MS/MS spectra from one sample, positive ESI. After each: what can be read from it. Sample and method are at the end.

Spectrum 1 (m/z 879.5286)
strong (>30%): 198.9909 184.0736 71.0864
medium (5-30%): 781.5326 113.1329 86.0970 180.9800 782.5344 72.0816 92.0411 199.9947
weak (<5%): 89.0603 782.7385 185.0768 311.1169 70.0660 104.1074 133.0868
Fragments with one fitting formula: 113.1329 C8H17+, 86.0970 C5H12N+, 72.0816 C4H10N+, 71.0864 C5H11+. Retention time: 23.7 min.

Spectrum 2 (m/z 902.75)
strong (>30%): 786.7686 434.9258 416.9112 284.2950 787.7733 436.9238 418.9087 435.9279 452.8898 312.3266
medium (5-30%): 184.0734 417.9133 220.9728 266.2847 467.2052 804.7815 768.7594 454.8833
No annotation. Retention time: 23.7 min.

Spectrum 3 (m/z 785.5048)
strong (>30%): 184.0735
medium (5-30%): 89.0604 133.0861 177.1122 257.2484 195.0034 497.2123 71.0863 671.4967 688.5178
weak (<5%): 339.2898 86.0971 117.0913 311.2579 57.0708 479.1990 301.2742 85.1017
Fragments with one fitting formula: 133.0861 C6H13O3+, 89.0604 C4H9O2+, 71.0863 C5H11+. Often a marker: 133.0861 (polyethylene glycol unit), 89.0604 (polyethylene glycol unit); isomers are possible. Retention time: 23.8 min.

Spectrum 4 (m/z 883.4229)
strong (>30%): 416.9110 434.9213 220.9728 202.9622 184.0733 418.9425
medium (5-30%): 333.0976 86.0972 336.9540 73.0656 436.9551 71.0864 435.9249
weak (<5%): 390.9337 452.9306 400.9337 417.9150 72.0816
Fragments with one fitting formula: 86.0972 C5H12N+, 73.0656 C4H9O+, 71.0864 C5H11+. Retention time: 23.8 min.

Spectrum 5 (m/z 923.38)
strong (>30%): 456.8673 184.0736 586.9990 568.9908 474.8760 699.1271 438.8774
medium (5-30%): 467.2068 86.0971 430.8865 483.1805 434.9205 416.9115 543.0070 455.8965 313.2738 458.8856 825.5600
Fragments with one fitting formula: 86.0971 C5H12N+. Retention time: 23.7 min.

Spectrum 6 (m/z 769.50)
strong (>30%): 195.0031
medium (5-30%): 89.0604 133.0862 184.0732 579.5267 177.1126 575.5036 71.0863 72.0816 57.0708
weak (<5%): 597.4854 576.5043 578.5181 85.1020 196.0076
Fragments with one fitting formula: 133.0862 C6H13O3+, 89.0604 C4H9O2+, 72.0816 C4H10N+, 71.0863 C5H11+, 57.0708 C4H9+. Often a marker: 133.0862 (polyethylene glycol unit), 89.0604 (polyethylene glycol unit); isomers are possible. Retention time: 23.7 min.

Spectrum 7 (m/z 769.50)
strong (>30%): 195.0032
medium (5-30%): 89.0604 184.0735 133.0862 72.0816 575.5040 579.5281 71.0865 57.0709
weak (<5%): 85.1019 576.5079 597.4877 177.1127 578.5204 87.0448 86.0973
Fragments with one fitting formula: 133.0862 C6H13O3+, 89.0604 C4H9O2+, 72.0816 C4H10N+, 71.0865 C5H11+. Often a marker: 89.0604 (polyethylene glycol unit); isomers are possible. Retention time: 23.8 min.

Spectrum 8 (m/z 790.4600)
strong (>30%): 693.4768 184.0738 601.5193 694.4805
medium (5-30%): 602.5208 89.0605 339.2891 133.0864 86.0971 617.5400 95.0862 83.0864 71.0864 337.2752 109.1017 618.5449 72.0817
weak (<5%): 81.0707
Fragments with one fitting formula: 133.0864 C6H13O3+, 109.1017 C8H13+, 95.0862 C7H11+, 89.0605 C4H9O2+, 86.0971 C5H12N+, 83.0864 C6H11+, 72.0817 C4H10N+, 71.0864 C5H11+. Retention time: 23.8 min.

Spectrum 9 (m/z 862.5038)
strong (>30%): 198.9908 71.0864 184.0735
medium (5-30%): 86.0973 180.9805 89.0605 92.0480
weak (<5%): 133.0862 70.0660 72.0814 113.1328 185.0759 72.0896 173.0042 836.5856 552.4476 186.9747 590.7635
Fragments with one fitting formula: 89.0605 C4H9O2+, 86.0973 C5H12N+, 71.0864 C5H11+. Retention time: 23.7 min.

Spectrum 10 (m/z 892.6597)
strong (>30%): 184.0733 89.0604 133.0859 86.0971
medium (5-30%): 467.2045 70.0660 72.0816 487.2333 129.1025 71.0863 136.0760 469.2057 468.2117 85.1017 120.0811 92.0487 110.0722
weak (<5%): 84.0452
Fragments with one fitting formula: 136.0760 C8H10NO+, 89.0604 C4H9O2+, 86.0971 C5H12N+, 85.1017 C6H13+, 72.0816 C4H10N+, 71.0863 C5H11+, 70.0660 C4H8N+. Often a marker: 89.0604 (polyethylene glycol unit), 70.0660 (proline immonium); isomers are possible. Retention time: 23.9 min.

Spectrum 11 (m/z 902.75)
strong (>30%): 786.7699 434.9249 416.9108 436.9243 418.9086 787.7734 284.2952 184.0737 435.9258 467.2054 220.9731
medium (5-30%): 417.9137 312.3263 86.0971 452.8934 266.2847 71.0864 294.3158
Fragments with one fitting formula: 86.0971 C5H12N+, 71.0864 C5H11+. Retention time: 23.8 min.

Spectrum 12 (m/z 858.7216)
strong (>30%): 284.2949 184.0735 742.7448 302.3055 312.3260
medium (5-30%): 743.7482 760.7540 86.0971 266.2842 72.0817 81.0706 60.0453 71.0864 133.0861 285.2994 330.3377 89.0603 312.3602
Fragments with one fitting formula: 133.0861 C6H13O3+, 89.0603 C4H9O2+, 86.0971 C5H12N+, 81.0706 C6H9+, 72.0817 C4H10N+, 71.0864 C5H11+, 60.0453 C2H6NO+. Retention time: 23.7 min.

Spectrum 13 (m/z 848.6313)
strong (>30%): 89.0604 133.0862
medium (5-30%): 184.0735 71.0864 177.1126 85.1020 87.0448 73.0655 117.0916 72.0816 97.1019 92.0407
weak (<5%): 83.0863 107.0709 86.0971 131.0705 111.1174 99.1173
Fragments with one fitting formula: 133.0862 C6H13O3+, 117.0916 C6H13O2+, 97.1019 C7H13+, 89.0604 C4H9O2+, 87.0448 C4H7O2+, 85.1020 C6H13+, 73.0655 C4H9O+, 72.0816 C4H10N+, 71.0864 C5H11+. Often a marker: 133.0862 (polyethylene glycol unit), 89.0604 (polyethylene glycol unit); isomers are possible. Retention time: 23.7 min.

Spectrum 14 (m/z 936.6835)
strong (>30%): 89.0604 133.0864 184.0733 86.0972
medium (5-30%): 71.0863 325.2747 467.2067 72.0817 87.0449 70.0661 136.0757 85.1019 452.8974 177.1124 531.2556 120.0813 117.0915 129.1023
Fragments with one fitting formula: 133.0864 C6H13O3+, 117.0915 C6H13O2+, 89.0604 C4H9O2+, 87.0449 C4H7O2+, 86.0972 C5H12N+, 85.1019 C6H13+, 72.0817 C4H10N+, 71.0863 C5H11+. Often a marker: 133.0864 (polyethylene glycol unit), 89.0604 (polyethylene glycol unit); isomers are possible. Retention time: 23.8 min.

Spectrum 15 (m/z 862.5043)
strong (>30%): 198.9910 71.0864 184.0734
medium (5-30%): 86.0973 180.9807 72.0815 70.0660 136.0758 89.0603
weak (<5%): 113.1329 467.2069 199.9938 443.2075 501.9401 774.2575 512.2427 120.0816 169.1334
Fragments with one fitting formula: 89.0603 C4H9O2+, 86.0973 C5H12N+, 72.0815 C4H10N+, 71.0864 C5H11+, 70.0660 C4H8N+. Retention time: 23.8 min.

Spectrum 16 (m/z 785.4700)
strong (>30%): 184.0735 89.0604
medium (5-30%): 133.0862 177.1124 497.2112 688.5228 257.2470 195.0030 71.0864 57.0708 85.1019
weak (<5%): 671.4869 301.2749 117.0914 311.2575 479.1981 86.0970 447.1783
Fragments with one fitting formula: 133.0862 C6H13O3+, 89.0604 C4H9O2+, 85.1019 C6H13+, 71.0864 C5H11+, 57.0708 C4H9+. Often a marker: 133.0862 (polyethylene glycol unit), 89.0604 (polyethylene glycol unit); isomers are possible. Retention time: 23.7 min.

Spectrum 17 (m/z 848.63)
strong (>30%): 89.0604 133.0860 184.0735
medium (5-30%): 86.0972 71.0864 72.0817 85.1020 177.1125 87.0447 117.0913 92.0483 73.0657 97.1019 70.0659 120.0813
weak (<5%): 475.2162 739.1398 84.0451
Fragments with one fitting formula: 117.0913 C6H13O2+, 97.1019 C7H13+, 89.0604 C4H9O2+, 87.0447 C4H7O2+, 86.0972 C5H12N+, 85.1020 C6H13+, 73.0657 C4H9O+, 72.0817 C4H10N+, 71.0864 C5H11+, 70.0659 C4H8N+. Often a marker: 89.0604 (polyethylene glycol unit); isomers are possible. Retention time: 23.8 min.

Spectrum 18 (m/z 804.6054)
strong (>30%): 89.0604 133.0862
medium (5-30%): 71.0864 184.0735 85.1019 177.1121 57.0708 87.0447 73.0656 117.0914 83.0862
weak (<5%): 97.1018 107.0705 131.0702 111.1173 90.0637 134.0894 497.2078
Fragments with one fitting formula: 133.0862 C6H13O3+, 117.0914 C6H13O2+, 89.0604 C4H9O2+, 87.0447 C4H7O2+, 85.1019 C6H13+, 83.0862 C6H11+, 73.0656 C4H9O+, 71.0864 C5H11+. Often a marker: 133.0862 (polyethylene glycol unit), 89.0604 (polyethylene glycol unit); isomers are possible. Retention time: 23.7 min.

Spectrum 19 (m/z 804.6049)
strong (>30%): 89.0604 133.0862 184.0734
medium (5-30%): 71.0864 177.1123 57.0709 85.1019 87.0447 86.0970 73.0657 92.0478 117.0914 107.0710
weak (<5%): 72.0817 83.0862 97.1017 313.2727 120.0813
Fragments with one fitting formula: 133.0862 C6H13O3+, 117.0914 C6H13O2+, 107.0710 C4H11O3+, 89.0604 C4H9O2+, 87.0447 C4H7O2+, 86.0970 C5H12N+, 85.1019 C6H13+, 73.0657 C4H9O+, 71.0864 C5H11+. Often a marker: 133.0862 (polyethylene glycol unit), 89.0604 (polyethylene glycol unit); isomers are possible. Retention time: 23.8 min.

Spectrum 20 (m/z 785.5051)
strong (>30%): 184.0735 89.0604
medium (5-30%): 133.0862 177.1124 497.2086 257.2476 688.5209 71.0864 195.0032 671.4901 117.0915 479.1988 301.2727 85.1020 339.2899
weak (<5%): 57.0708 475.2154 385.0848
Fragments with one fitting formula: 133.0862 C6H13O3+, 117.0915 C6H13O2+, 89.0604 C4H9O2+, 85.1020 C6H13+, 71.0864 C5H11+. Often a marker: 133.0862 (polyethylene glycol unit), 89.0604 (polyethylene glycol unit); isomers are possible. Retention time: 23.7 min.

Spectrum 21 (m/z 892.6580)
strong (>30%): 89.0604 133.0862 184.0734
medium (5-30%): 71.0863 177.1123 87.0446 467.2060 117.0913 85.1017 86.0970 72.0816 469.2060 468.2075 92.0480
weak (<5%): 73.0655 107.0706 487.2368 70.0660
Fragments with one fitting formula: 133.0862 C6H13O3+, 117.0913 C6H13O2+, 89.0604 C4H9O2+, 87.0446 C4H7O2+, 86.0970 C5H12N+, 85.1017 C6H13+, 72.0816 C4H10N+, 71.0863 C5H11+. Often a marker: 133.0862 (polyethylene glycol unit), 89.0604 (polyethylene glycol unit); isomers are possible. Retention time: 23.7 min.

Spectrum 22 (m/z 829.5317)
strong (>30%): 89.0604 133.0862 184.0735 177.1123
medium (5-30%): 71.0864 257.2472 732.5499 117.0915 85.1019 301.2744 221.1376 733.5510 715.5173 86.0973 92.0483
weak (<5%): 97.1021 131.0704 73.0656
Fragments with one fitting formula: 133.0862 C6H13O3+, 117.0915 C6H13O2+, 89.0604 C4H9O2+, 86.0973 C5H12N+, 85.1019 C6H13+, 71.0864 C5H11+. Often a marker: 133.0862 (polyethylene glycol unit), 89.0604 (polyethylene glycol unit); isomers are possible. Retention time: 23.7 min.

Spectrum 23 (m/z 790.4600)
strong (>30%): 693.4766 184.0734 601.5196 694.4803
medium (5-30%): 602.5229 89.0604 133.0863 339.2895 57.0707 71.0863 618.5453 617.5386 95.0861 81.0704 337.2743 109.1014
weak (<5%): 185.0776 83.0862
Fragments with one fitting formula: 133.0863 C6H13O3+, 109.1014 C8H13+, 95.0861 C7H11+, 89.0604 C4H9O2+, 81.0704 C6H9+, 71.0863 C5H11+, 57.0707 C4H9+. Often a marker: 89.0604 (polyethylene glycol unit); isomers are possible. Retention time: 23.6 min.

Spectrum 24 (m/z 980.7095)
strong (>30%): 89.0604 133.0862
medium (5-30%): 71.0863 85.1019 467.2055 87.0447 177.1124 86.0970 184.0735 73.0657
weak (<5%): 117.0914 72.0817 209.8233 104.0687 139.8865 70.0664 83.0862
Fragments with one fitting formula: 133.0862 C6H13O3+, 89.0604 C4H9O2+, 87.0447 C4H7O2+, 86.0970 C5H12N+, 85.1019 C6H13+, 73.0657 C4H9O+, 71.0863 C5H11+. Often a marker: 133.0862 (polyethylene glycol unit), 89.0604 (polyethylene glycol unit); isomers are possible. Retention time: 23.7 min.

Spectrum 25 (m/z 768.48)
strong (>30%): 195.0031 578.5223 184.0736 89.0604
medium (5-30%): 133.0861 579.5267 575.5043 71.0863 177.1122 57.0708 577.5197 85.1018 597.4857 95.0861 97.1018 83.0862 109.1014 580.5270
Fragments with one fitting formula: 133.0861 C6H13O3+, 109.1014 C8H13+, 97.1018 C7H13+, 95.0861 C7H11+, 89.0604 C4H9O2+, 85.1018 C6H13+, 83.0862 C6H11+, 71.0863 C5H11+. Often a marker: 133.0861 (polyethylene glycol unit), 89.0604 (polyethylene glycol unit); isomers are possible. Retention time: 23.8 min.

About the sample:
Organism or sample type: Nostoc punctiforme
Acquired on: Q Exactive
Preparation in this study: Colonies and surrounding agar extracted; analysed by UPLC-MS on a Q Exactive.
Genotype: pks2 knockout
Strain: ATCC 29133 (PCC 73102)
Project: Nostoc punctiforme ATCC 29133
Repository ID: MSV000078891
